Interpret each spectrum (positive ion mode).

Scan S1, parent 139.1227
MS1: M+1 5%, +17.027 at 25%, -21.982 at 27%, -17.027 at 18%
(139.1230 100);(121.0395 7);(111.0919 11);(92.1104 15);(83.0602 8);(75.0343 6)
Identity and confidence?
Tentative composition C8H15N2+. RT 846 s. CE 50.

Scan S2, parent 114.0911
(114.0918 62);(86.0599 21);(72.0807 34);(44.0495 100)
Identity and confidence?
Likely formula C6H11NO ([M+H]+, ion C6H12NO+). The spectrum may be mixed. RT 840 s. CE 50.
Possible structures (probability): N-acetylpyrrolidine, CC(=O)N1CCCC1 as [M+H]+ (0.07); N-ethyl-N-(2-hydroxyethyl)acetamide, CCN(CCO)C(C)=O as [M+H-H2O]+ (in silico) (0.05); 1-(2,3-dimethylaziridin-1-yl)ethanone, CC(=O)N1C(C)C1C as [M+H]+ (0.03); other (0.85)
Annotated peaks: 114.0918 = C6H12NO+ precursor; 86.0599 = C4H8NO+ (loss of C2H4); 72.0807 = C4H10N+ (loss of C2H2O); 44.0495 = C2H6N+ (loss of C4H6O)

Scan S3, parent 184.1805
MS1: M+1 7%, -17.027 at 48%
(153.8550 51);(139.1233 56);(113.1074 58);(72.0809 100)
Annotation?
Likely formula C10H21N3 ([M+H]+, ion C10H22N3+). RT 837 s. CE 50.
Annotated peaks: 139.1233 = C8H15N2+ (loss of C2H7N); 113.1074 = C6H13N2+ (loss of C4H9N); 72.0809 = C4H10N+

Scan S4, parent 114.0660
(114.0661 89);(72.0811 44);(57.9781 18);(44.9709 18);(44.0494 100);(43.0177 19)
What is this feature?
Likely formula C4H7N3O ([M+H]+, ion C4H8N3O+). The spectrum may be mixed. RT 839 s. CE 50.
Possible structures for C4H7N3O [M+H]+ (probability): Creatinine, CN1CC(=O)NC1=N (0.26); other (0.74)
Annotated peaks: 114.0661 = C4H8N3O+ precursor; 44.0494 = C2H6N+ (loss of C2H2N2O); 43.0177 = C2H3O+ (loss of C2H5N3)

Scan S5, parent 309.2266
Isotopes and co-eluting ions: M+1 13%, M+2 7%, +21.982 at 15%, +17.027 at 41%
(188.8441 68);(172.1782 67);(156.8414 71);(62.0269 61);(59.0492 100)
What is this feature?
The ion is C15H33O6+. A better scan would help confirm this. Much of the strong signal is not assigned to this ion. RT 844 s. CE 50.

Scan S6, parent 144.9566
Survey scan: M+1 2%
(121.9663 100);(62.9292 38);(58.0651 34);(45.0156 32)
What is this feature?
Likely inorganic or metal-containing ion. A better scan would help confirm this. RT 843 s. CE 50.

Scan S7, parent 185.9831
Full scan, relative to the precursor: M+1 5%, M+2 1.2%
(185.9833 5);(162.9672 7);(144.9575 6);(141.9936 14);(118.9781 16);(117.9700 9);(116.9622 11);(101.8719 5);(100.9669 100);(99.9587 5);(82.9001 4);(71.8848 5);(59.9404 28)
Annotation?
Likely inorganic or metal-containing ion. RT 845 s. CE 50.

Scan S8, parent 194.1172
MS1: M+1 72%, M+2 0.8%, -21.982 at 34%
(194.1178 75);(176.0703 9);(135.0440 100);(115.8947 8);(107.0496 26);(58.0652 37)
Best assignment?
Mass differences fit C3H9N to 135.0440. RT 838 s. CE 50.

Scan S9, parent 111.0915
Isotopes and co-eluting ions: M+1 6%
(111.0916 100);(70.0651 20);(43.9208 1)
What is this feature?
The ion is C6H11N2+. A better scan would help confirm this. RT 841 s. CE 50.
Annotated peaks: 111.0916 = C6H11N2+ precursor; 70.0651 = C4H8N+ (loss of C2H3N)

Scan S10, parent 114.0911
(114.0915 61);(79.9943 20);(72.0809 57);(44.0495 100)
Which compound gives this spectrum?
Likely formula C6H11NO ([M+H]+, ion C6H12NO+). The spectrum may be mixed. RT 845 s. CE 50.
Possible structures for C6H11NO [M+H]+ (probability): 1-(2,3-dimethylaziridin-1-yl)ethanone, CC(=O)N1C(C)C1C (0.09); 1-(2,2-dimethylaziridin-1-yl)ethanone, CC(=O)N1CC1(C)C (0.05); N-acetylpyrrolidine, CC(=O)N1CCCC1 (0.04); other (0.82)
Annotated peaks: 114.0915 = C6H12NO+ precursor; 72.0809 = C4H10N+ (loss of C2H2O); 44.0495 = C2H6N+ (loss of C4H6O)

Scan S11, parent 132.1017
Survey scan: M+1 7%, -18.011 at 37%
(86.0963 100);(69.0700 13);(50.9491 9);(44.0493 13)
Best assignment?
Likely Leucine, CC(C)CC(N)C(=O)O or a close isomer (C6H13NO2, [M+H]+). RT 839 s. CE 50.
Possible structures for C6H13NO2 [M+H]+ (probability): Leucine, CC(C)CC(N)C(=O)O (0.82); other (0.18)
Annotated peaks: 86.0963 = C5H12N+ (loss of CH2O2); 69.0700 = C5H9+ (loss of CH5NO2); 44.0493 = C2H6N+ (loss of C4H8O2)

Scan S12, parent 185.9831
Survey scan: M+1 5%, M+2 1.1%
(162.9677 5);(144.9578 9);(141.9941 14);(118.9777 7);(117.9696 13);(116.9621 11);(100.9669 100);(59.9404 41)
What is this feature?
Likely inorganic or metal-containing ion. RT 840 s. CE 50.

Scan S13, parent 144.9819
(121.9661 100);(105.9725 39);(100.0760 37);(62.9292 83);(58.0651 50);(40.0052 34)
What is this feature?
Likely inorganic or metal-containing ion. A better scan would help confirm this. The spectrum may be mixed. RT 841 s. CE 50.

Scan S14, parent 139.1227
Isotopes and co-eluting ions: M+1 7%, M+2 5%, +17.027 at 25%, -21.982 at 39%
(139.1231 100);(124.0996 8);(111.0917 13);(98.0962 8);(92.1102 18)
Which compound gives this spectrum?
The ion is C8H15N2+. RT 840 s. CE 50.
Annotated peaks: 139.1231 = C8H15N2+ precursor; 111.0917 = C6H11N2+ (loss of C2H4); 98.0962 = C6H12N+ (loss of C2H3N)

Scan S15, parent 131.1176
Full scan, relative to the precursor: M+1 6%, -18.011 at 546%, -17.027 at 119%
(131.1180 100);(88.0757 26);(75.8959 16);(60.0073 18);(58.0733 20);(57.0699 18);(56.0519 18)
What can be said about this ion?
Likely formula C6H14N2O ([M+H]+, ion C6H15N2O+). RT 840 s. CE 50.

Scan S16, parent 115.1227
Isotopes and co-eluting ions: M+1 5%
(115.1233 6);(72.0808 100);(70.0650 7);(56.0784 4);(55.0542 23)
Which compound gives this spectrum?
Likely formula C6H14N2 ([M+H]+, ion C6H15N2+). RT 839 s. CE 50.
Possible structures for C6H14N2 [M+H]+ (probability): 2,4,5-trimethylimidazolidine, CC1NC(C)C(C)N1 (0.05); 2-methyl-1,3-diazepane, CC1NCCCCN1 (0.04); N'-ethenylbutane-1,4-diamine, C=CNCCCCN (0.04); 2-(aziridin-1-yl)-2-methylpropan-1-amine, CC(C)(CN)N1CC1 (0.03); other (0.84)
Annotated peaks: 115.1233 = C6H15N2+ precursor; 72.0808 = C4H10N+ (loss of C2H5N); 70.0650 = C4H8N+ (loss of C2H7N); 55.0542 = C4H7+ (loss of C2H8N2)

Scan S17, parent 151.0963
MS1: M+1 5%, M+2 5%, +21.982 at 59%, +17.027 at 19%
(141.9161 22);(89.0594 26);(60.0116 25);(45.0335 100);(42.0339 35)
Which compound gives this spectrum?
Likely formula C6H14O4 ([M+H]+, ion C6H15O4+). RT 837 s. CE 50.
Possible structures for C6H14O4 [M+H]+ (probability): Triethylene glycol, OCCOCCOCCO (0.25); other (0.75)
Annotated peaks: 89.0594 = C4H9O2+ (loss of C2H6O2); 45.0335 = C2H5O+

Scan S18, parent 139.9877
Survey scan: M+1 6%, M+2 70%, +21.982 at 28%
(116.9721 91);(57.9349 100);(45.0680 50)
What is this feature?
Likely inorganic or metal-containing ion. A better scan would help confirm this. RT 840 s. CE 50.

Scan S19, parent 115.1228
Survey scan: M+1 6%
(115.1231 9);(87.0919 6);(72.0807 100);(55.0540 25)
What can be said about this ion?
Likely formula C6H14N2 ([M+H]+, ion C6H15N2+). RT 844 s. CE 50.
Possible structures for C6H14N2 [M+H]+ (probability): 2,4,5-trimethylimidazolidine, CC1NC(C)C(C)N1 (0.05); 2-methyl-1,3-diazepane, CC1NCCCCN1 (0.04); N'-ethenylbutane-1,4-diamine, C=CNCCCCN (0.04); 2-(aziridin-1-yl)-2-methylpropan-1-amine, CC(C)(CN)N1CC1 (0.03); other (0.84)
Annotated peaks: 115.1231 = C6H15N2+ precursor; 87.0919 = C4H11N2+ (loss of C2H4); 72.0807 = C4H10N+ (loss of C2H5N); 55.0540 = C4H7+ (loss of C2H8N2)

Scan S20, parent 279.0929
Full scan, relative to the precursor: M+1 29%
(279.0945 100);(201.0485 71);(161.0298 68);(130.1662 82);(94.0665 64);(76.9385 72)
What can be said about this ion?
Tentative composition C18H16OP+. Much of the strong signal is not assigned to this ion. RT 845 s. CE 50.

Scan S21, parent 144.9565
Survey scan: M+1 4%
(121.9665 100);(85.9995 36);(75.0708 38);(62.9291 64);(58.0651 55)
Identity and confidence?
Likely inorganic or metal-containing ion. A better scan would help confirm this. RT 839 s. CE 50.

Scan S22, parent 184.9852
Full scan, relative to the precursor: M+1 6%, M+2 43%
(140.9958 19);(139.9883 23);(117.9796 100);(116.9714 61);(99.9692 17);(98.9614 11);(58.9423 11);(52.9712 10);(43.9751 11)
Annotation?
Likely inorganic or metal-containing ion. RT 845 s. CE 50.

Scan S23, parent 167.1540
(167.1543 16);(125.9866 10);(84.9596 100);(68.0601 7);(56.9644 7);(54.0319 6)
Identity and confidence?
Likely inorganic or metal-containing ion. A better scan would help confirm this. The spectrum may be mixed. RT 846 s. CE 50.

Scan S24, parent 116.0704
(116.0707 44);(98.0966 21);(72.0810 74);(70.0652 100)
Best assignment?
Tentatively Proline, O=C(O)C1CCCN1 (C5H9NO2, [M+H]+). The spectrum may be mixed. RT 841 s. CE 50.
Possible structures for C5H9NO2 [M+H]+ (probability): Proline, O=C(O)C1CCCN1 (0.52); Allylglycine, C=CCC(N)C(=O)O (0.03); other (0.45)
Annotated peaks: 116.0707 = C5H10NO2+ precursor; 72.0810 = C4H10N+ (loss of CO2); 70.0652 = C4H8N+ (loss of CH2O2)

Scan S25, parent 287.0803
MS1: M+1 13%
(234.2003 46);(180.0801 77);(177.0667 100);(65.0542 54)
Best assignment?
Tentative composition C9H21O6P2+. A better scan would help confirm this. Much of the strong signal is not assigned to this ion. RT 839 s. CE 50.

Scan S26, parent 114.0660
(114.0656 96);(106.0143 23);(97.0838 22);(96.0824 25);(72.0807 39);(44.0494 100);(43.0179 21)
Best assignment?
Not annotated. The spectrum may be mixed. RT 844 s. CE 50.

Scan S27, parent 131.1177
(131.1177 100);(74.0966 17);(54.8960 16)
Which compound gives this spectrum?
The ion is C6H15N2O+. A better scan would help confirm this. The spectrum may be mixed. RT 845 s. CE 50.
Annotated peaks: 131.1177 = C6H15N2O+ precursor; 74.0966 = C4H12N+ (loss of C2H3NO)

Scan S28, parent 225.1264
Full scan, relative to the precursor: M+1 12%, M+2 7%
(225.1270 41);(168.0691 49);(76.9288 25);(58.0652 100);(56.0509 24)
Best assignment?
The ion is C8H21N2O3S+. A better scan would help confirm this. RT 842 s. CE 50.
Annotated peaks: 225.1270 = C8H21N2O3S+ precursor; 168.0691 = C5H14NO3S+ (loss of C3H7N); 58.0652 = C3H8N+

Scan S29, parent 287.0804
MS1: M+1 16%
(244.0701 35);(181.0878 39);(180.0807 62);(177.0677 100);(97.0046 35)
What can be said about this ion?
Tentative composition C9H21O6P2+. A better scan would help confirm this. Much of the strong signal is not assigned to this ion. RT 844 s. CE 50.

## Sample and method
Mass spectrometer: Thermo Orbitrap Exploris 240
Sample metadata: run type: blank
Title: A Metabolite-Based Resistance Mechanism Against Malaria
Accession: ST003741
